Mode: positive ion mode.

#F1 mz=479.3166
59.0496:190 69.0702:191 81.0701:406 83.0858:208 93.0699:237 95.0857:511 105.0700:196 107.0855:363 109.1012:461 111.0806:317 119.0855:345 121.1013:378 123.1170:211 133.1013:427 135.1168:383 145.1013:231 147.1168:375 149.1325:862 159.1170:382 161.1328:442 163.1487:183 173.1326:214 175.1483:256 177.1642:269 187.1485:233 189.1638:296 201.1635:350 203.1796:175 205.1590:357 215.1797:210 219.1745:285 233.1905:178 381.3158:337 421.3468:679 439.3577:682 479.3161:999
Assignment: Ion formula probably C29H44NaO4+. Another ion of the same compound would help confirm this. It comes off at 307 s.
Peak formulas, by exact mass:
  59.0496 C3H7O+
  69.0702 C5H9+
  81.0701 C6H9+
  83.0858 C6H11+
  93.0699 C7H9+
  95.0857 C7H11+
  105.0700 C8H9+
  107.0855 C8H11+
  109.1012 C8H13+
  111.0806 C7H11O+
  119.0855 C9H11+
  121.1013 C9H13+
  123.1170 C9H15+
  133.1013 C10H13+
  135.1168 C10H15+
  145.1013 C11H13+
  147.1168 C11H15+
  149.1325 C11H17+
  159.1170 C12H15+
  161.1328 C12H17+
  163.1487 C12H19+
  173.1326 C13H17+
  175.1483 C13H19+
  177.1642 C13H21+
  187.1485 C14H19+
  189.1638 C14H21+
  201.1635 C15H21+
  203.1796 C15H23+
  205.1590 C14H21O+
  215.1797 C16H23+
  219.1745 C15H23O+
  233.1905 C16H25O+
  479.3161 C29H44NaO4+ (precursor)

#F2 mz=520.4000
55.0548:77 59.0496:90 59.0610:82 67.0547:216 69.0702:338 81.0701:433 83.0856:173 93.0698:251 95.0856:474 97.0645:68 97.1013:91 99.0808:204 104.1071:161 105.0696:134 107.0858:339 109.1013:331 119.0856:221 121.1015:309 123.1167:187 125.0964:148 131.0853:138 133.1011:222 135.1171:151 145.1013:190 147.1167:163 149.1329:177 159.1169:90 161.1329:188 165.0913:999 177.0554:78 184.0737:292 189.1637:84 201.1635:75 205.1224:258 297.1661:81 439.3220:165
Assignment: Ion formula probably C31H54NO5+. It comes off at 319 s.
Peak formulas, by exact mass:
  55.0548 C4H7+
  59.0496 C3H7O+
  67.0547 C5H7+
  69.0702 C5H9+
  81.0701 C6H9+
  83.0856 C6H11+
  93.0698 C7H9+
  95.0856 C7H11+
  97.0645 C6H9O+
  97.1013 C7H13+
  99.0808 C6H11O+
  105.0696 C8H9+
  107.0858 C8H11+
  109.1013 C8H13+
  119.0856 C9H11+
  121.1015 C9H13+
  123.1167 C9H15+
  125.0964 C8H13O+
  131.0853 C10H11+
  133.1011 C10H13+
  135.1171 C10H15+
  145.1013 C11H13+
  147.1167 C11H15+
  149.1329 C11H17+
  159.1169 C12H15+
  161.1329 C12H17+
  165.0913 C10H13O2+
  177.0554 C10H9O3+
  184.0737 C9H12O4+•
  189.1637 C14H21+
  201.1635 C15H21+
  205.1224 C13H17O2+
  439.3220 C29H43O3+ loss of C2H11NO2

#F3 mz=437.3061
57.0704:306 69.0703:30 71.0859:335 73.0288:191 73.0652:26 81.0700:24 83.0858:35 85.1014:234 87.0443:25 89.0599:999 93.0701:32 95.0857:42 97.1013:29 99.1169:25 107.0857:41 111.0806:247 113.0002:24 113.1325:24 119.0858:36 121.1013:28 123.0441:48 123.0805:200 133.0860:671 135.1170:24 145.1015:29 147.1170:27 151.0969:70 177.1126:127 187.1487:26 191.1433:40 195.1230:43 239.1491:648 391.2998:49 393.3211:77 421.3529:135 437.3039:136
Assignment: Ion formula probably C29H41O3+. It comes off at 331 s.
Peak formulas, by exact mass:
  57.0704 C4H9+
  71.0859 C5H11+
  73.0288 C3H5O2+
  85.1014 C6H13+
  95.0857 C7H11+
  107.0857 C8H11+
  111.0806 C7H11O+
  123.0441 C7H7O2+
  123.0805 C8H11O+
  191.1433 C13H19O+
  391.2998 C28H39O+ loss of CH2O2
  437.3039 C29H41O3+ (precursor)

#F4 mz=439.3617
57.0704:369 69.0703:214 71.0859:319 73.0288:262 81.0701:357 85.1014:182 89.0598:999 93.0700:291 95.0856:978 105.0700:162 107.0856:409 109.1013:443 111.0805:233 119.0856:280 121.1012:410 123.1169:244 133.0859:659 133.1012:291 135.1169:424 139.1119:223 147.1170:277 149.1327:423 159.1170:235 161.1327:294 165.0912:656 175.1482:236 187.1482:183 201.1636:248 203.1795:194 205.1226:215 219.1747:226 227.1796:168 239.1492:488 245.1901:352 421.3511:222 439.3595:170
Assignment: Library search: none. Formula: undetermined. Precursor loses H2O to 421.3511. Low-mass fragments fit 161.1327 C12H17+, 159.1170 C12H15+, 149.1327 C11H17+, 147.1170 C11H15+, 135.1169 C10H15+, 133.1012 C10H13+, 123.1169 C9H15+, 121.1012 C9H13+, 119.0856 C9H11+, 109.1013 C8H13+, 107.0856 C8H11+, 105.0700 C8H9+, 95.0856 C7H11+, 93.0700 C7H9+, 89.0598 C4H9O2+, 85.1014 C6H13+, 81.0701 C6H9+, 73.0288 C3H5O2+, 71.0859 C5H11+, 69.0703 C5H9+, 57.0704 C4H9+. Possible markers: 89.0598 (polyethylene glycol unit). It comes off at 332 s.

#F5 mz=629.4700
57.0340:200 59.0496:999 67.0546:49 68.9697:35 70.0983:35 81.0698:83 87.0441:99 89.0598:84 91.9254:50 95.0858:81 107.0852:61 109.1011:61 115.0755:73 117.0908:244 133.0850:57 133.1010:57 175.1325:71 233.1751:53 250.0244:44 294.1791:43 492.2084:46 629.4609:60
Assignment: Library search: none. Formula: undetermined. Low-mass fragments fit 133.1010 C10H13+, 109.1011 C8H13+, 107.0852 C8H11+, 95.0858 C7H11+, 89.0598 C4H9O2+, 87.0441 C4H7O2+, 81.0698 C6H9+, 59.0496 C3H7O+, 57.0340 C3H5O+. It comes off at 344 s.

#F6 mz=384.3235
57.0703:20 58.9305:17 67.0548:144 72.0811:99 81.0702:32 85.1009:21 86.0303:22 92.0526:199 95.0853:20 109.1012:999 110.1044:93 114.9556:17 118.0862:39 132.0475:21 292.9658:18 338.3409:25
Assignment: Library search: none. Formula candidates: C26H42NO+ (score 0.21, explains 56%). Low-mass fragments fit 109.1012 C8H13+, 72.0811 C4H10N+, 67.0548 C5H7+. It comes off at 350 s.

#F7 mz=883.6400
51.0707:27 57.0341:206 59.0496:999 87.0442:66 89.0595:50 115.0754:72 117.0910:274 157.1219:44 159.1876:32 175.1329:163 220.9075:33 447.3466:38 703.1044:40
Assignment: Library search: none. Formula: undetermined. Low-mass fragments fit 87.0442 C4H7O2+, 59.0496 C3H7O+, 57.0341 C3H5O+. It comes off at 392 s.

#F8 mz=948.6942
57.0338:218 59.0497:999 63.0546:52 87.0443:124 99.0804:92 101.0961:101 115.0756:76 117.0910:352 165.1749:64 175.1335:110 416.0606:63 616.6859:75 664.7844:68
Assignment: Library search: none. Formula: undetermined. Low-mass fragments fit 87.0443 C4H7O2+, 59.0497 C3H7O+, 57.0338 C3H5O+. It comes off at 438 s.

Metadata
Source: Mus musculus
MS platform: Q Exactive
Preparation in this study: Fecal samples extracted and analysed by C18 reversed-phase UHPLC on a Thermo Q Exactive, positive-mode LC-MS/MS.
Sample metadata: treatment: control (no sleep disruption); method: C18 RP UHPLC, Q Exactive, positive mode; latitude and longitude as deposited: 42.06 N, 87.67 W; material: feces; medium: regular chow diet; strain: C57BL/6N; time: day 2 of sleep disruption
Data set: ONR MouseStudy
Accession: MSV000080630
